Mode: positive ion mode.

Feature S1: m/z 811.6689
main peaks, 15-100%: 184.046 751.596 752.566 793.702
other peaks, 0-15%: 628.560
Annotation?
Tentative composition C47H92N2O6P+. This scan alone may not settle the call. Much of the strong signal is not assigned to this ion. It comes off at 22.0 min.

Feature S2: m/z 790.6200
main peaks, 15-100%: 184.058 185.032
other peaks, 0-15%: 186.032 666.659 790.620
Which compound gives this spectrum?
Tentative composition C47H84NO8+. It comes off at 22.0 min.
Fragment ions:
  m/z 790.620 C47H84NO8+ (precursor)
  m/z 185.032 C7H7NO5+•

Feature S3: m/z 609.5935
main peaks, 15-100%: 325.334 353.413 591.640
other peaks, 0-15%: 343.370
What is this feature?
The ion is C38H77N2O3+. This scan alone may not settle the call. Much of the strong signal is not assigned to this ion. It comes off at 22.2 min.

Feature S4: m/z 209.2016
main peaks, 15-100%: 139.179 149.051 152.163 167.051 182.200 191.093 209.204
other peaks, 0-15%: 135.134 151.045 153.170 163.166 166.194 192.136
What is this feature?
The ion is C13H25N2+. This scan alone may not settle the call. Much of the strong signal is not assigned to this ion. It comes off at 22.3 min.

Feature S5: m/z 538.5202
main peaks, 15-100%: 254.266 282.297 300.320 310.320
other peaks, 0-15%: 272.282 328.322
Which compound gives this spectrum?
Tentative composition C34H68NO3+. This scan alone may not settle the call. Much of the strong signal is not assigned to this ion. It comes off at 22.3 min.

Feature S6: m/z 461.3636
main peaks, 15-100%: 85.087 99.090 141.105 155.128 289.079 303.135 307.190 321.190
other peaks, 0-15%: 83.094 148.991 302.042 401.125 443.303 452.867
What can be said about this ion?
Tentative composition C29H49O4+. This scan alone may not settle the call. Much of the strong signal is not assigned to this ion. It comes off at 22.3 min.

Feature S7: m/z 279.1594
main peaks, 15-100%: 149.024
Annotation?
C16H23O4+; most likely C16H22O4 as [M+H]+. No structure assigned. Class: Benzene and substituted derivatives. It comes off at 22.5 min.
Structure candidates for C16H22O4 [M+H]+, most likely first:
  Dibutyl phthalate, CCCCOC(=O)c1ccccc1C(=O)OCCCC 0.27
  Diisobutyl phthalate, CC(C)COC(=O)c1ccccc1C(=O)OCC(C)C 0.08
  Octyl hydrogen phthalate, CCCCCCCCOC(=O)c1ccccc1C(=O)O 0.07
  none of these 0.58
Fragment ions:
  m/z 149.024 C8H5O3+ loss of C8H18O

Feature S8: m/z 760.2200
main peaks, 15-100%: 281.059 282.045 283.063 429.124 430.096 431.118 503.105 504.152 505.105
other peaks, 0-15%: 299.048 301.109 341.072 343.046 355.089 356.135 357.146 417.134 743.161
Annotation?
Reads as siloxane background ion. This scan alone may not settle the call. It comes off at 22.7 min.

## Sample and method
MS platform: LTQ Velos ETD
Method: LC-MS/MS lipidomics, positive mode
Run type: pooled QC
Dataset: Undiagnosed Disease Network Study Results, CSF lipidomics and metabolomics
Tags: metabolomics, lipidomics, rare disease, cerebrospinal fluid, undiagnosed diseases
